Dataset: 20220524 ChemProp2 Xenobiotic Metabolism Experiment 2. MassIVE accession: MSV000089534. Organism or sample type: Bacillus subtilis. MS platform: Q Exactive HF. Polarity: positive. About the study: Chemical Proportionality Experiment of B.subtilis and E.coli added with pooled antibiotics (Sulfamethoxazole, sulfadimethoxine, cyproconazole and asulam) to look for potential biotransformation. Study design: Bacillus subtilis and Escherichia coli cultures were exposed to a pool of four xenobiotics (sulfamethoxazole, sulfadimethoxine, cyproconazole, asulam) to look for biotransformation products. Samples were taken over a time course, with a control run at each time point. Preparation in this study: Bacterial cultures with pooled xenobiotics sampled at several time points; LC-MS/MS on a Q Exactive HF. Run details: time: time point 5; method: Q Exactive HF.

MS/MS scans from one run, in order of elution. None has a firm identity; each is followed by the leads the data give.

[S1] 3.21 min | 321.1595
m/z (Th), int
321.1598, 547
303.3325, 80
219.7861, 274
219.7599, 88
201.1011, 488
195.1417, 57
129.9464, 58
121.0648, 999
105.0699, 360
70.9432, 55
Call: C20H21N2O2+; most likely C20H20N2O2 as [M+H]+. No structure assigned. This scan alone may not settle the call. (p = 0.82).
Peak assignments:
- 321.1598 = C20H21N2O2+ (precursor)
- 121.0648 = C8H9O+
- 105.0699 = C8H9+

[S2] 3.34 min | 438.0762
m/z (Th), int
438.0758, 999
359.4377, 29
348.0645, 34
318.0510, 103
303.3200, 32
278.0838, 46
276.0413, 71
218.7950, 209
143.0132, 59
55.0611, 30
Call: Ion formula probably C16H21N3NaO6S2+. This ion alone may not settle the call.

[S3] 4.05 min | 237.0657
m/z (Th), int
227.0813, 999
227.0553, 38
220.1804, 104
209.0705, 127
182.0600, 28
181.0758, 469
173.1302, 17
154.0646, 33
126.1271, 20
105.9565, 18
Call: The ion is C14H9N2O2+. Much of the strong signal is not assigned to this ion.

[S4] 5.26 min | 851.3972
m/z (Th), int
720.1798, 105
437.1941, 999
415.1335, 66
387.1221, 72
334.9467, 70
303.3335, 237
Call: Ion formula probably C48H60NaO12+. (p = 0.65).
Peak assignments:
- 437.1941 = C24H30NaO6+
- 415.1335 = C29H19O3+
- 387.1221 = C24H19O5+

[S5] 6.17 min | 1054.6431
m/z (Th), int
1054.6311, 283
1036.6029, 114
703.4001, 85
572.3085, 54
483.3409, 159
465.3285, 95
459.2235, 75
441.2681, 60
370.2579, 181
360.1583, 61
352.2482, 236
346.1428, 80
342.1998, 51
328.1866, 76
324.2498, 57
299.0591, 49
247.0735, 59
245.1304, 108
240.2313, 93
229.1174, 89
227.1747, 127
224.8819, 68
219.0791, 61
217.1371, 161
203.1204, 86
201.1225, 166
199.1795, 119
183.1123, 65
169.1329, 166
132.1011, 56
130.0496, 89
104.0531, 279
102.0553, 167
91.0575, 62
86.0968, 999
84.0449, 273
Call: By mass alone: 130.0496 C5H8NO3+, 102.0553 C4H8NO2+, 86.0968 C5H12N+, 84.0449 C4H6NO+. Formula: undetermined. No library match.

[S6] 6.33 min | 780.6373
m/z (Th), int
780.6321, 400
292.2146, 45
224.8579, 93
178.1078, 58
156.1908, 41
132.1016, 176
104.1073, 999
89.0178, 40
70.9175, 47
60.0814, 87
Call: C46H86NO8+; most likely C46H86NO8 as [M]+. No structure assigned. Likely class: Glycerolipids. (p = 0.88).
Peak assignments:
- 780.6321 = C46H86NO8+ (precursor)
- 178.1078 = C7H16NO4+
- 132.1016 = C6H14NO2+
- 104.1073 = C5H14NO+
- 60.0814 = C3H10N+

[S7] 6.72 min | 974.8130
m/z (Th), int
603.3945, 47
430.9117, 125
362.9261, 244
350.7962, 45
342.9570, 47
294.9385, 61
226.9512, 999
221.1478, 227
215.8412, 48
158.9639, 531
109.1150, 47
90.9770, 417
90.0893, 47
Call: Reads as salt cluster ion (C14H10O24F6Na13+). (p = 0.88)

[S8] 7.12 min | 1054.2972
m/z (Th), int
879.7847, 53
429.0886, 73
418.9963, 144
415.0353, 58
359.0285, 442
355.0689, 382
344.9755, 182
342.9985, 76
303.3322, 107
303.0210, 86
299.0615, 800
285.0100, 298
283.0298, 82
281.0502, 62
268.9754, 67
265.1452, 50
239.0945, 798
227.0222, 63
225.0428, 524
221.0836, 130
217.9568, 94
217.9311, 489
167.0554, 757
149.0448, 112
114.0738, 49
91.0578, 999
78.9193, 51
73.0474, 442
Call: Reads as siloxane background ion. (p = 0.95)

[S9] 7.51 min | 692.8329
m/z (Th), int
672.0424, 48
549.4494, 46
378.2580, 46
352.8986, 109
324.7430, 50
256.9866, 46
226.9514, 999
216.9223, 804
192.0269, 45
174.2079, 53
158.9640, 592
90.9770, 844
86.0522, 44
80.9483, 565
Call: Reads as inorganic or metal-containing ion. (p = 0.80)

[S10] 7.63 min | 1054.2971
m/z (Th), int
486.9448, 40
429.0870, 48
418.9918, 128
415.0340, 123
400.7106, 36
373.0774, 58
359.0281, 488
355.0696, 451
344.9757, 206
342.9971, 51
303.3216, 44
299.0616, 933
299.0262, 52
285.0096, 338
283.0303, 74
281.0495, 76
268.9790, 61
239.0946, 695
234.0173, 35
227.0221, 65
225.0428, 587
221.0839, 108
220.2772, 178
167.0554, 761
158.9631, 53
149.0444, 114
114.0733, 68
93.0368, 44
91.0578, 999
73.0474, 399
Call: Reads as siloxane background ion. (p = 0.95)
